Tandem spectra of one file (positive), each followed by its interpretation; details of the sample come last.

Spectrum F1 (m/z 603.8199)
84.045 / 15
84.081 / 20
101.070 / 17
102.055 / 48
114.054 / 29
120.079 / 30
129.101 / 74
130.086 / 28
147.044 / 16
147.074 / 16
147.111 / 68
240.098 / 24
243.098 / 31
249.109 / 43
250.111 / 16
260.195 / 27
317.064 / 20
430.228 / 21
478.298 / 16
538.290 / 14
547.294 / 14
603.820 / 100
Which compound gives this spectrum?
Fragments with one fitting formula: 102.055 C4H8NO2+, 101.070 C4H9N2O+, 84.081 C5H10N+, 84.045 C4H6NO+. Commonly read as 84.081 (lysine or pipecolate immonium), 84.045 (glutamate or glutamine fragment), though other structures fit. No confident formula. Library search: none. RT = 3.1 min

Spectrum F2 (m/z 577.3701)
120.080 / 49 C8H10N+
129.102 / 96 C6H13N2O+
147.043 / 100 C9H7O2+
148.046 / 14
167.034 / 24
175.117 / 37 C6H15N4O2+
201.121 / 17
218.148 / 88
219.147 / 75
220.153 / 15
242.186 / 19 C12H24N3O2+
244.128 / 20 C10H18N3O4+
247.143 / 81 C14H19N2O2+
248.144 / 13
293.103 / 16
317.067 / 14
329.064 / 24
331.234 / 28 C15H31N4O4+
343.080 / 18
409.102 / 18
478.303 / 13 C24H40N5O5+
577.367 / 49 C29H49N6O6+ (precursor)
Which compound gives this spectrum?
Tentative composition C29H49N6O6+. (p = 0.50). RT = 2.9 min

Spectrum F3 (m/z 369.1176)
84.080 / 1
112.086 / 1
117.033 / 11 C8H5O+
120.081 / 4
129.100 / 3
135.044 / 1
136.074 / 4
145.027 / 44 C9H5O2+
146.031 / 5
147.042 / 3
149.060 / 7 C9H9O2+
163.039 / 10 C9H7O3+
177.054 / 100 C10H9O3+
178.056 / 6
195.062 / 1
Identity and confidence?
Tentatively 3-O-Feruloylquinic acid, COc1cc(C=CC(=O)OC2CC(O)(C(=O)O)CC(O)C2O)ccc1O (C17H20O9, [M+H]+). Class: Organooxygen compounds. (p = 0.69). RT = 3.0 min.
Chance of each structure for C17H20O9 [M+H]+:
  3-O-Feruloylquinic acid, COc1cc(C=CC(=O)OC2CC(O)(C(=O)O)CC(O)C2O)ccc1O 0.69
  COc1ccc(C=CC(=O)OC2CC(O)(C(=O)O)CC(O)C2O)cc1O 0.08
  4-Feruloylquinic acid, COc1cc(C=CC(=O)OC2C(O)CC(O)(C(=O)O)CC2O)ccc1O 0.04
  something else 0.19

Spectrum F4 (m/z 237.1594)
72.082 / 9
107.049 / 100 C7H7O+
108.051 / 9
117.033 / 4 C8H5O+
118.037 / 6
120.080 / 18 C8H10N+
121.066 / 4 C8H9O+
135.044 / 25 C8H7O2+
136.048 / 19
145.029 / 9
146.030 / 12
149.059 / 9 C9H9O2+
163.038 / 40
164.041 / 51
165.044 / 4
220.132 / 18 C13H18NO2+
221.135 / 4
235.112 / 4
What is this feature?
Tentatively N-(4-aminobutyl)-3-(4-hydroxyphenyl)propanimidic acid, NCCCCNC(=O)CCc1ccc(O)cc1 (C13H20N2O2, [M+H]+). (p = 0.62). RT = 0.6 min.
Chance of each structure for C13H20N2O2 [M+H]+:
  N-(4-aminobutyl)-3-(4-hydroxyphenyl)propanimidic acid, NCCCCNC(=O)CCc1ccc(O)cc1 0.62
  something else 0.38

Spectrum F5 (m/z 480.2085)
129.104 / 8
136.075 / 16
151.075 / 8 C9H11O2+
153.016 / 5
163.041 / 12
167.034 / 100 C8H7O4+
303.051 / 43
346.072 / 5
367.273 / 6
Identity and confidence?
Likely formula C20H30O12 ([M+NH4]+, ion C20H34NO12+). This scan alone may not settle the call. (p = 0.86). RT = 2.4 min

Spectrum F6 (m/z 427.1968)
135.080 / 21 C9H11O+
145.102 / 9
147.080 / 18 C10H11O+
159.079 / 12 C11H11O+
159.115 / 14 C12H15+
161.094 / 12
173.094 / 8 C12H13O+
175.076 / 25 C11H11O2+
175.111 / 13 C12H15O+
177.055 / 26 C10H9O3+
187.111 / 22 C13H15O+
189.128 / 9 C13H17O+
201.127 / 15 C14H17O+
203.106 / 21 C13H15O2+
211.111 / 12 C15H15O+
217.124 / 17
219.136 / 11 C14H19O2+
229.121 / 21 C15H17O2+
235.137 / 9
247.133 / 33 C15H19O3+
265.143 / 100 C15H21O4+
266.147 / 15
Annotation?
Tentative composition C21H31O9+. This scan alone may not settle the call. (p = 0.74). RT = 1.9 min

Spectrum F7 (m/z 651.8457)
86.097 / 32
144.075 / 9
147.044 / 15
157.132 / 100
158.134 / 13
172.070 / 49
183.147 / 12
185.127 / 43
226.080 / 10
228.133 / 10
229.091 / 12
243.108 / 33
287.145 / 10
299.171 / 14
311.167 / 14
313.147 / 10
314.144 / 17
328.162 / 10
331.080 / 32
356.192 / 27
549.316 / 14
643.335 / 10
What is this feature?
Fragments with one fitting formula: 172.070 C6H10N3O3+, 86.097 C5H12N+. Commonly read as 86.097 (leucine or isoleucine immonium), though other structures fit. No confident formula. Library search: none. RT = 3.3 min

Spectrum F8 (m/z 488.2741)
84.081 / 15 C5H10N+
86.096 / 8 C5H12N+
120.080 / 13 C8H10N+
123.044 / 16 C7H7O2+
129.100 / 36
136.073 / 20
137.057 / 20
147.044 / 40 C9H7O2+
148.049 / 10
165.054 / 10 C9H9O3+
165.087 / 9 C5H13N2O4+
177.056 / 12
222.111 / 100 C12H16NO3+
223.116 / 14
236.128 / 64 C13H18NO3+
237.132 / 15
250.144 / 15 C14H20NO3+
303.048 / 11
317.065 / 71
318.067 / 15
328.119 / 11 C18H18NO5+
488.277 / 82 C26H38N3O6+ (precursor)
What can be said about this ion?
Tentative composition C26H38N3O6+. Class: Phenols. (p = 0.80). RT = 3.0 min

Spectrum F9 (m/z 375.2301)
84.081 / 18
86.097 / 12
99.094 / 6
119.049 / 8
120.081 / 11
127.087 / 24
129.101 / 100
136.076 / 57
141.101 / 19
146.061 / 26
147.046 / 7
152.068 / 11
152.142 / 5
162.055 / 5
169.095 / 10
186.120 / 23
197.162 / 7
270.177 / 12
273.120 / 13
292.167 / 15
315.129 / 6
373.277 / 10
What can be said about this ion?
Fragments with one fitting formula: 136.076 C8H10NO+, 120.081 C8H10N+, 86.097 C5H12N+, 84.081 C5H10N+. Commonly read as 136.076 (tyrosine immonium), 84.081 (lysine or pipecolate immonium), though other structures fit. Formula candidates: C18H35N2O4S+ (score 0.16, explains 72%). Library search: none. RT = 3.4 min

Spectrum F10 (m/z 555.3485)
70.066 / 6 C4H8N+
72.081 / 3
86.096 / 6 C5H12N+
120.081 / 4
129.102 / 8 C6H13N2O+
130.047 / 3
133.059 / 6
183.150 / 4
185.164 / 36 C10H21N2O+
186.165 / 4
211.142 / 5
213.086 / 10
213.159 / 21 C11H21N2O2+
214.166 / 3
230.112 / 100 C9H16N3O4+
231.115 / 13
317.063 / 5
318.061 / 2
326.245 / 3
327.242 / 2
343.196 / 13 C15H27N4O5+
344.195 / 5 C14H26N5O5+
Annotation?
Likely formula C26H46N6O7 ([M+H]+, ion C26H47N6O7+). Class: Polypeptides. (p = 0.89). RT = 3.2 min

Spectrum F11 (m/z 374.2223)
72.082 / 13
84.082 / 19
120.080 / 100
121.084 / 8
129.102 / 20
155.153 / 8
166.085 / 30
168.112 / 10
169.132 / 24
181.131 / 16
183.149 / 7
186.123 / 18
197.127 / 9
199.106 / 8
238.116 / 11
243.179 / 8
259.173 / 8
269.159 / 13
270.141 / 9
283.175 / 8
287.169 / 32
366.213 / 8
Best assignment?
Fragments with one fitting formula: 155.153 C9H19N2+. No confident formula. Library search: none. RT = 3.2 min

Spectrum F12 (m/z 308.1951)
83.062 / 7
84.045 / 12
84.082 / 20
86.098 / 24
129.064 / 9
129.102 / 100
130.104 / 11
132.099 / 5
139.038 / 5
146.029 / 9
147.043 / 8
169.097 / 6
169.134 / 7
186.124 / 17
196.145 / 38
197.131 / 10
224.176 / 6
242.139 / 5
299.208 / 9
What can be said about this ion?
Fragments with one fitting formula: 169.134 C9H17N2O+, 84.082 C5H10N+, 84.045 C4H6NO+. Commonly read as 84.082 (lysine or pipecolate immonium), though other structures fit. Formula candidates: C16H26N3O3+ (score 0.46, explains 68%). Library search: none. RT = 2.3 min

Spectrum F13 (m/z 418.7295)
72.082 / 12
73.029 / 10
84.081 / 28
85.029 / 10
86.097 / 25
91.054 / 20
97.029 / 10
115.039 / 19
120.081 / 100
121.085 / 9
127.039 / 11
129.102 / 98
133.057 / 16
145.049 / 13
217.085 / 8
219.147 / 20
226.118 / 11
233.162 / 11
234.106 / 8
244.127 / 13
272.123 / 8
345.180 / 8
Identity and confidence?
Fragments with one fitting formula: 120.081 C8H10N+, 115.039 C5H7O3+, 97.029 C5H5O2+, 91.054 C7H7+, 86.097 C5H12N+, 85.029 C4H5O2+, 84.081 C5H10N+, 73.029 C3H5O2+. Commonly read as 120.081 (phenylalanine immonium), 91.054 (benzyl or tropylium), 86.097 (leucine or isoleucine immonium), though other structures fit. No confident formula. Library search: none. RT = 2.6 min

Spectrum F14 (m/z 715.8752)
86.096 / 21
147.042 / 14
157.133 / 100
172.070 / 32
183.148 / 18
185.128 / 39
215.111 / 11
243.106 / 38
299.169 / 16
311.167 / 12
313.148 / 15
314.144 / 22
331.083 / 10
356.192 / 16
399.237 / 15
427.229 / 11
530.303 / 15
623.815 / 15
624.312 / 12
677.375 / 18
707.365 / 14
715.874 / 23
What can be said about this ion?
Fragments with one fitting formula: 172.070 C6H10N3O3+, 86.096 C5H12N+. Commonly read as 86.096 (leucine or isoleucine immonium), though other structures fit. No confident formula. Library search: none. RT = 3.3 min

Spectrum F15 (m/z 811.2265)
83.050 / 2
111.044 / 4
129.054 / 1
147.043 / 100 C9H7O2+
148.047 / 10
165.053 / 2
169.048 / 3
173.058 / 2
187.073 / 2
195.028 / 6 C9H7O5+
213.090 / 5 C14H13O2+
215.069 / 1
231.100 / 3
257.080 / 3
275.090 / 5 C15H15O5+
293.100 / 85 C15H17O6+
294.103 / 13
295.107 / 2
357.080 / 1
455.151 / 3
808.933 / 2
Which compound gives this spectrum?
Tentative composition C36H43O21+. (p = 0.66). RT = 3.3 min

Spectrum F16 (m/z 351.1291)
83.050 / 19 C5H7O+
84.053 / 1
85.032 / 1
86.097 / 2
95.013 / 1
110.071 / 1
113.023 / 3
117.031 / 5 C6H6NaO+
129.103 / 1
131.034 / 3
135.043 / 16 C8H7O2+
136.074 / 3
139.042 / 1
141.018 / 14 C6H5O4+
142.022 / 1
145.029 / 13 C9H5O2+
157.084 / 16
159.028 / 3
163.039 / 100 C9H7O3+
175.095 / 7 C8H15O4+
Which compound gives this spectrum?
Tentative composition C18H20N2NaO4+. Another ion of the same compound would help confirm this. (p = 0.64). RT = 2.3 min

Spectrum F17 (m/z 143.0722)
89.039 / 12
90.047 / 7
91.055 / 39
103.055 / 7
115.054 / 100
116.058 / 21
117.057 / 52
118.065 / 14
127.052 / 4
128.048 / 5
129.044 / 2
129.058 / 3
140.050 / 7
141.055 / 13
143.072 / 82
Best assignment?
Fragments with one fitting formula: 115.054 C9H7+, 103.055 C8H7+, 91.055 C7H7+, 89.039 C7H5+. Commonly read as 91.055 (benzyl or tropylium), though other structures fit. No confident formula. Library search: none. RT = 0.9 min

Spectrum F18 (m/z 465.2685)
86.097 / 55 C5H12N+
110.071 / 38 C5H8N3+
120.080 / 94 C8H10N+
129.103 / 18 C6H13N2O+
147.043 / 56 C9H7O2+
165.018 / 45 C8H5O4+
205.117 / 13 C8H17N2O4+
227.110 / 13
233.164 / 87 C14H21N2O+
234.166 / 22
261.159 / 29 C15H21N2O2+
262.153 / 25 C14H20N3O2+
317.065 / 100
318.066 / 21
346.712 / 37
360.715 / 13
377.178 / 14 C18H25N4O5+
425.213 / 33
426.215 / 13
446.734 / 83
447.236 / 49
447.736 / 13
Which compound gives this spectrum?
Tentative composition C23H37N4O6+. (p = 0.64). RT = 3.1 min

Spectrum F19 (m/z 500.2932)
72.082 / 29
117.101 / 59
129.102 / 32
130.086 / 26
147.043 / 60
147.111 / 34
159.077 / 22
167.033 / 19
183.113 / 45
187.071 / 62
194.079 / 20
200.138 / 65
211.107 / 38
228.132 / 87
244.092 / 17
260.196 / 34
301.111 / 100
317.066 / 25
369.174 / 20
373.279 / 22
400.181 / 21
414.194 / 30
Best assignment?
Fragments with one fitting formula: 147.111 C6H15N2O2+, 117.101 C5H13N2O+, 72.082 C4H10N+. No confident formula. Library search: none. RT = 3.1 min

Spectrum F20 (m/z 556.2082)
130.049 / 6 C5H8NO3+
136.062 / 7 C5H6N5+
145.060 / 100 C5H9N2O3+
146.061 / 7
163.040 / 12
194.030 / 5
195.010 / 15 C9H7O3S+
199.070 / 11 C8H11N2O4+
211.068 / 14
236.037 / 4 C11H10NO3S+
251.141 / 15
256.092 / 7 C10H14N3O5+
264.029 / 15
283.112 / 12
297.055 / 5
393.077 / 4
427.165 / 34 C18H27N4O6S+
428.169 / 6
481.174 / 10 C21H29N4O7S+
538.200 / 11
539.193 / 8
556.209 / 21 C23H34N5O9S+ (precursor)
Annotation?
Likely formula C23H33N5O9S ([M+H]+, ion C23H34N5O9S+). Class: Carboxylic acids and derivatives. This scan alone may not settle the call. (p = 0.86). RT = 0.7 min

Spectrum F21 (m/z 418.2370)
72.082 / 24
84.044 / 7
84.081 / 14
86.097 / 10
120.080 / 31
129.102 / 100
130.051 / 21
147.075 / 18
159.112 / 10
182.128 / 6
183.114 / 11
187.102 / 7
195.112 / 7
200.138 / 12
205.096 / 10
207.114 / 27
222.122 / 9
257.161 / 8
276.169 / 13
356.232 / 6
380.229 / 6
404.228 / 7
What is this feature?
Fragments with one fitting formula: 147.075 C5H11N2O3+, 86.097 C5H12N+, 84.081 C5H10N+, 84.044 C4H6NO+, 72.082 C4H10N+. No confident formula. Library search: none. RT = 2.7 min

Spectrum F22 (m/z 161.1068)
89.038 / 2
91.054 / 6 C7H7+
103.056 / 3
115.054 / 17 C9H7+
116.056 / 3
117.069 / 19 C9H9+
118.073 / 4
127.055 / 2
128.053 / 2
132.080 / 2
142.065 / 3
143.072 / 46
144.080 / 100 C10H10N+
145.084 / 13
155.058 / 6
156.063 / 1
Annotation?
Likely Tryptamine, NCCc1c[nH]c2ccccc12 (C10H12N2, [M+H]+). Class: Indoles and derivatives. (p = 0.83). RT = 1.2 min.
Chance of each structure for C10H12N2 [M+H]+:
  Tryptamine, NCCc1c[nH]c2ccccc12 0.83
  something else 0.17

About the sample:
Organism or sample type: Solanum tuberosum
Mass spectrometer: maXis
Preparation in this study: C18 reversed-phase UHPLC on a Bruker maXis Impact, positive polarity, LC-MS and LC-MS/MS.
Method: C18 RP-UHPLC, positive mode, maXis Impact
Title: Food potato 2018
Tags: Food, potato
Repository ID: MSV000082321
